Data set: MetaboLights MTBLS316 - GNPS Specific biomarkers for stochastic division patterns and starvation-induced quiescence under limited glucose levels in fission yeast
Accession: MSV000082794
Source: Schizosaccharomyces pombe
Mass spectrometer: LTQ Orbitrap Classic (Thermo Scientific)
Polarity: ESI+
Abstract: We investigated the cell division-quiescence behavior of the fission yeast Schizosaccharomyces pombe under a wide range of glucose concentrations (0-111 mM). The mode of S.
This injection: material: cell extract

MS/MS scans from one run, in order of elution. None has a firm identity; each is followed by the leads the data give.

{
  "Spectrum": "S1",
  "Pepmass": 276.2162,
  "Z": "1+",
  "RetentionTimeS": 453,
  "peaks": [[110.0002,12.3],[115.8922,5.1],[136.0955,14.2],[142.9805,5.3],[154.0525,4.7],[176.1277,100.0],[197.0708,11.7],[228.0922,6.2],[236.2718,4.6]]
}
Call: Tentative composition C14H30NO4+. Estimated probability 0.64.
Ranked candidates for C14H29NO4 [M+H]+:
CC1(C)CC(O)CC(C)(C)N1CC(O)COCCO (in silico), p=14%
none of these, p=86%
Peak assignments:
m/z 136.0955 C5H14NO3+
m/z 176.1277 C8H18NO3+

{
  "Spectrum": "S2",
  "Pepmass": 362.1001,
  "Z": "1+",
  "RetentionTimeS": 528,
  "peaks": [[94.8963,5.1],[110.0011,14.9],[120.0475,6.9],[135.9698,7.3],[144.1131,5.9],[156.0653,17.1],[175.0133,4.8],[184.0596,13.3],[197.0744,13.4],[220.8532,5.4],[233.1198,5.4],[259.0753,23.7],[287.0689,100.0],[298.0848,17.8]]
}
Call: Mass differences fit CH2O2 + H2O to 298.0848, C2H5NO2 to 287.0689. Low-mass fragments fit 156.0653 C7H10NO3+. Candidate ion formulas, none certain: C13H20N3O7S+, score 0.26.

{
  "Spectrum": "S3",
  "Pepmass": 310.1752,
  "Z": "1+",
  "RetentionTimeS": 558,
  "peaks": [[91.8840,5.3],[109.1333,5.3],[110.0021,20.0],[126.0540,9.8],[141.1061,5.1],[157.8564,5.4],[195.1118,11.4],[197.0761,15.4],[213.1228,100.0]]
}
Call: Candidate ion formulas, none certain: C15H24N3O4+, score 0.11.

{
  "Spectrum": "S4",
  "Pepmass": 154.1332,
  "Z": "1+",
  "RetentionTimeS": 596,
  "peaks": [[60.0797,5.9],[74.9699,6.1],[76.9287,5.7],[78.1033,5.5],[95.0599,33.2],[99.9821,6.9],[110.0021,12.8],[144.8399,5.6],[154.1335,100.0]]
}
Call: Ion C8H16N3+, likely [M+H]+ of C8H15N3; structure open.

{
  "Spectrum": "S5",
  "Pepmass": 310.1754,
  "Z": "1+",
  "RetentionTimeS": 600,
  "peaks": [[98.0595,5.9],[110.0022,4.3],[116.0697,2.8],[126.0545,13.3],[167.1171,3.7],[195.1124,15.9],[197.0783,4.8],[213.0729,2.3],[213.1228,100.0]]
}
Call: Tentatively Pro-Pro-Pro, O=C(O)C1CCCN1C(=O)C1CCCN1C(=O)C1CCCN1 or a related isomer (C15H23N3O4, [M+H]+). Estimated probability 0.53.
Ranked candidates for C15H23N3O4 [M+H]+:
Pro-Pro-Pro, O=C(O)C1CCCN1C(=O)C1CCCN1C(=O)C1CCCN1, p=53%
none of these, p=47%
Peak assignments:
m/z 98.0595 C5H8NO+
m/z 126.0545 C6H8NO2+
m/z 195.1124 C10H15N2O2+
m/z 213.1228 C10H17N2O3+ (C5H7NO lost)

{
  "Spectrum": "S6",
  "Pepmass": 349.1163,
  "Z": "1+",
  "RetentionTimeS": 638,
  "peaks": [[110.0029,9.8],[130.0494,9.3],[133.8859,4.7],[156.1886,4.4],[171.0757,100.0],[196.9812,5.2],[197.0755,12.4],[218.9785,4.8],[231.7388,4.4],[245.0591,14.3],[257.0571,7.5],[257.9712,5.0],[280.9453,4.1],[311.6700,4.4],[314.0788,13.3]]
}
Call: Tentative composition C12H21N4O6S+. Estimated probability 0.62.
Peak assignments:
m/z 130.0494 C5H8NO3+
m/z 171.0757 C7H11N2O3+
m/z 245.0591 C9H13N2O4S+
m/z 257.0571 C10H13N2O4S+ (C2H8N2O2 lost)
m/z 314.0788 C12H16N3O5S+ (H2O + NH3 lost)

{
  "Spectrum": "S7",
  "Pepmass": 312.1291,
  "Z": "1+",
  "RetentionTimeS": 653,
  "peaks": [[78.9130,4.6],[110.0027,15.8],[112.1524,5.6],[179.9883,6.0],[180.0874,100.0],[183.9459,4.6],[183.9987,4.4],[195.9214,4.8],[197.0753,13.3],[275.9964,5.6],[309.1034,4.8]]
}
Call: Tentative composition C12H18N5O5+. Estimated probability 0.68.
Ranked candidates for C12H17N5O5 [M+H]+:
N2,N2-Dimethylguanosine, CN(C)c1nc2c(ncn2C2OC(CO)C(O)C2O)c(=O)[nH]1, p=49%
none of these, p=51%
Peak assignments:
m/z 180.0874 C7H10N5O+

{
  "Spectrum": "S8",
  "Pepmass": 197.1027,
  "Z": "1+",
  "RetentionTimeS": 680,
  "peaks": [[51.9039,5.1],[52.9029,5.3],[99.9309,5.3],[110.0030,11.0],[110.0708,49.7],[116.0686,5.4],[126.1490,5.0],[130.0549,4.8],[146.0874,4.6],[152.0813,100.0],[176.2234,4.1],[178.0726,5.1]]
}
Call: Mass differences fit CH3NO to 152.0813. Candidate ion formulas, none certain: C8H13N4O2+, score 0.12.

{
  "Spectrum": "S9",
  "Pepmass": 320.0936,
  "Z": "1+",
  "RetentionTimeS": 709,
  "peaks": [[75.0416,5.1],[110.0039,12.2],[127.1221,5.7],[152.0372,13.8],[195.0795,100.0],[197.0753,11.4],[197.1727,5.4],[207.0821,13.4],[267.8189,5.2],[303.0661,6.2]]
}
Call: Tentative composition C8H22N3O6S2+. Another ion of the same compound would help confirm this. Estimated probability 0.84.
Peak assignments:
m/z 127.1221 C7H15N2+
m/z 152.0372 C4H10NO3S+
m/z 195.0795 C6H15N2O3S+
m/z 303.0661 C8H19N2O6S2+ (NH3 lost)

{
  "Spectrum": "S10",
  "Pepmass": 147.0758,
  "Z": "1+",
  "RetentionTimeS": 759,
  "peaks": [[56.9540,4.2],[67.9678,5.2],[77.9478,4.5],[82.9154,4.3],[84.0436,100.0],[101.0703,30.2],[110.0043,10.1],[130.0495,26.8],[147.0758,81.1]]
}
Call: [M+H]+ of C5H10N2O3, probably Glutamine, NC(=O)CCC(N)C(=O)O. Likely class: Carboxylic acids and derivatives. Estimated probability 0.88.
Ranked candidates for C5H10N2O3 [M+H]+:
Glutamine, NC(=O)CCC(N)C(=O)O, p=88%
none of these, p=12%
Peak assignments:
m/z 84.0436 C4H6NO+ (CH5NO2 lost)
m/z 101.0703 C4H9N2O+ (CH2O2 lost)
m/z 130.0495 C5H8NO3+ (NH3 lost)
m/z 147.0758 C5H11N2O3+ precursor

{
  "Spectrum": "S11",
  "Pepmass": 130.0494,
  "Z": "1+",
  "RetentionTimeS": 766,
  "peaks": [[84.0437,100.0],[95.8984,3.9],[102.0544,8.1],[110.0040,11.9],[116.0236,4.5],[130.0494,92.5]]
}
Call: Ion C5H8NO3+, likely [M+H]+ of C5H7NO3; structure open. Estimated probability 0.88.
Ranked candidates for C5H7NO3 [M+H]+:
3-imino-4-oxopentanoic acid, CC(=O)C(=N)CC(=O)O, p=7%
4-Oxoproline, O=C1CNC(C(=O)O)C1, p=5%
1-Pyrroline-4-hydroxy-2-carboxylate, O=C(O)C1=NCC(O)C1, p=5%
none of these, p=83%
Peak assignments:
m/z 84.0437 C4H6NO+ (CH2O2 lost)
m/z 102.0544 C4H8NO2+ (CO lost)
m/z 130.0494 C5H8NO3+ precursor

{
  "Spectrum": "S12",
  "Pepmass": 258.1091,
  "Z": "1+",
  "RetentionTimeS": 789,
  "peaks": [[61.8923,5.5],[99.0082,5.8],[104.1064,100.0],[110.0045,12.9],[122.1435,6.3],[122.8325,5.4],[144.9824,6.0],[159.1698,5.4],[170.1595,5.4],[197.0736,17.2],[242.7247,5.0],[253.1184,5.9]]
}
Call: Tentative composition C8H21NO6P+. Likely class: Glycerophospholipids. Estimated probability 0.83.
Peak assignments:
m/z 99.0082 C4H3O3+
m/z 104.1064 C5H14NO+

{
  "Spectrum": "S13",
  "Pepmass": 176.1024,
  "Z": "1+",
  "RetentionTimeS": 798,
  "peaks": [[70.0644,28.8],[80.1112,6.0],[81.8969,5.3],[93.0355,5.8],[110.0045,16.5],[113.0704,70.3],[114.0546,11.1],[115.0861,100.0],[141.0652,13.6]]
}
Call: [M+H]+ of C6H13N3O3, probably Citrulline, NC(=O)NCCCC(N)C(=O)O. Likely class: Carboxylic acids and derivatives. Estimated probability 0.86.
Ranked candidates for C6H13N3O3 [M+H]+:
Citrulline, NC(=O)NCCCC(N)C(=O)O, p=86%
none of these, p=14%
Peak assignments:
m/z 70.0644 C4H8N+
m/z 113.0704 C5H9N2O+ (CH5NO2 lost)
m/z 114.0546 C5H8NO2+ (CH6N2O lost)
m/z 115.0861 C5H11N2O+ (CH3NO2 lost)
m/z 141.0652 C6H9N2O2+ (H2O + NH3 lost)

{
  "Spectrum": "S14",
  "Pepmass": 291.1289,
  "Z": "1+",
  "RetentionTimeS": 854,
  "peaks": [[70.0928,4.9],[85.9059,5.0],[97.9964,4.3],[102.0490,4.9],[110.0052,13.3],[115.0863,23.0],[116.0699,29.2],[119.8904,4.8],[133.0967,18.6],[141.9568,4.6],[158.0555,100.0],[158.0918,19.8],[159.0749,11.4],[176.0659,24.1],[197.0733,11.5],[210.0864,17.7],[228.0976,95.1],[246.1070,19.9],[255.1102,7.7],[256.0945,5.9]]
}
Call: [M+H]+ of C10H18N4O6, probably Argininosuccinic acid, N=C(NCCCC(N)C(=O)O)NC(CC(=O)O)C(=O)O. Likely class: Carboxylic acids and derivatives. Estimated probability 0.72.
Ranked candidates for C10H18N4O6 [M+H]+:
Argininosuccinic acid, N=C(NCCCC(N)C(=O)O)NC(CC(=O)O)C(=O)O, p=72%
none of these, p=28%
Peak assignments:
m/z 115.0863 C5H11N2O+
m/z 116.0699 C5H10NO2+
m/z 133.0967 C5H13N2O2+
m/z 158.0555 C5H8N3O3+
m/z 158.0918 C6H12N3O2+
m/z 159.0749 C6H11N2O3+
m/z 176.0659 C5H10N3O4+
m/z 210.0864 C9H12N3O3+ (CH7NO3 lost)
m/z 228.0976 C9H14N3O4+ (CH5NO2 lost)
m/z 246.1070 C9H16N3O5+ (CH3NO lost)

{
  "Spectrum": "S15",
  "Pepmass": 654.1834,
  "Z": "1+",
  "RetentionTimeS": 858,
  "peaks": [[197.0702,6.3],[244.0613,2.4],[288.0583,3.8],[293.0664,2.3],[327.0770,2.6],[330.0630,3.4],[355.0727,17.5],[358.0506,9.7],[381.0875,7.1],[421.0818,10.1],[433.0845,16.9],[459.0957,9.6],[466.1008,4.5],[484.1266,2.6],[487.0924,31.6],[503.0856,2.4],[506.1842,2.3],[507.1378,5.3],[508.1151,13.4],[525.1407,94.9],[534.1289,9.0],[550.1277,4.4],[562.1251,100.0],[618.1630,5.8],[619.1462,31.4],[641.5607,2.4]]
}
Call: Mass differences fit H2O + NH3 to 619.1462, C5H7NO3 to 525.1407.

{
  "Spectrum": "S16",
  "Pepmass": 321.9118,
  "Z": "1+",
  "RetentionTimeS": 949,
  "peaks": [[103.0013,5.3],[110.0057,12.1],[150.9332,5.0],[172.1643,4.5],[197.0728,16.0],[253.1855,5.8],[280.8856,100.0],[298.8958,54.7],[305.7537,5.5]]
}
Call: Likely inorganic or metal-containing ion. Estimated probability 0.80.

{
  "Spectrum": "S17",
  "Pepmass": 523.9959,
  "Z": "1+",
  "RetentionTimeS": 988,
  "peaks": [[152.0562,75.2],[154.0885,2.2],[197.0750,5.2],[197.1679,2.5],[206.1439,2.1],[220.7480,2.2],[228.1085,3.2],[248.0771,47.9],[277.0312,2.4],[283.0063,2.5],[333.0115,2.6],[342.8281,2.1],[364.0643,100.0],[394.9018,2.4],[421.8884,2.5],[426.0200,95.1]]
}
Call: Ion formula C10H17N5O14P3+; adduct and structure open. Estimated probability 0.97.
Peak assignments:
m/z 152.0562 C5H6N5O+
m/z 426.0200 C10H14N5O10P2+ (H3PO4 lost)

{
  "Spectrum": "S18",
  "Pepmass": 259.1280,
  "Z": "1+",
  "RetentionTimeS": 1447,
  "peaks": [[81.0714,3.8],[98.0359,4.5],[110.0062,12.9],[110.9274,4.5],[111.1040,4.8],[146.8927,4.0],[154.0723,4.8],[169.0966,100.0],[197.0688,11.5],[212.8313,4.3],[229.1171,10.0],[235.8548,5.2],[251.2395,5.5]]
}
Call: Tentative composition C11H19N2O5+. This scan alone may not settle the call. Estimated probability 0.73.
Peak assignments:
m/z 169.0966 C8H13N2O2+ (C3H6O3 lost)
m/z 229.1171 C10H17N2O4+ (CH2O lost)

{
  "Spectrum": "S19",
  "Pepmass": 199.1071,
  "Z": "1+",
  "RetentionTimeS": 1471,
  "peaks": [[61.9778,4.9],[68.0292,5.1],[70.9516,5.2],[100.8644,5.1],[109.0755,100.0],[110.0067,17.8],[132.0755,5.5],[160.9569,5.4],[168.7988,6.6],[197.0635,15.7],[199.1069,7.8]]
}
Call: Ion C9H15N2O3+, likely [M+H]+ of C9H14N2O3; structure open. Estimated probability 0.87.
Peak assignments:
m/z 109.0755 C6H9N2+ (C3H6O3 lost)
m/z 199.1069 C9H15N2O3+ precursor

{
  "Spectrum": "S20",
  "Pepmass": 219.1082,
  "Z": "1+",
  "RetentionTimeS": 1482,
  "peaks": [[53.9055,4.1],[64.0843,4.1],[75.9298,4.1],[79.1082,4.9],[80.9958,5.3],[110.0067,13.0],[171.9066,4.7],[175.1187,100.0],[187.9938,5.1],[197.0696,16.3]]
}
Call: Tentative composition C7H15N4O4+. Likely class: Carboxylic acids and derivatives. Estimated probability 0.66.
Peak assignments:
m/z 80.9958 C4HO2+
m/z 175.1187 C6H15N4O2+ (CO2 lost)

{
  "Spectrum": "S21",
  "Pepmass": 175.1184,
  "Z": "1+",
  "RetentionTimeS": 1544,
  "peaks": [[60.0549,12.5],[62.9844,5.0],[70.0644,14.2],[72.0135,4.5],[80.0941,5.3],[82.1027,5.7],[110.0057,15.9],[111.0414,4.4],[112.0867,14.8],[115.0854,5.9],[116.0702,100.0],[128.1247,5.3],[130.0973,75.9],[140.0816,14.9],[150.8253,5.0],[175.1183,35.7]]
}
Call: Tentatively Arginine, NC(N)=NCCCC(N)C(=O)O (C6H14N4O2, [M+H]+). Likely class: Carboxylic acids and derivatives. Estimated probability 0.58.
Ranked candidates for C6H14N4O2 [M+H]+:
Arginine, NC(N)=NCCCC(N)C(=O)O, p=58%
[1-amino-4-(diaminomethylideneamino)butyl] formate, NC(N)=NCCCC(N)OC=O, p=4%
3-amino-5-(diaminomethylideneamino)pentanoic acid, N=C(N)NCCC(N)CC(=O)O, p=3%
none of these, p=35%
Peak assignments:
m/z 70.0644 C4H8N+
m/z 112.0867 C5H10N3+ (CH5NO2 lost)
m/z 115.0854 C5H11N2O+ (CH4N2O lost)
m/z 116.0702 C5H10NO2+ (CH5N3 lost)
m/z 130.0973 C5H12N3O+ (CH3NO lost)
m/z 140.0816 C6H10N3O+ (H2O + NH3 lost)
m/z 175.1183 C6H15N4O2+ precursor
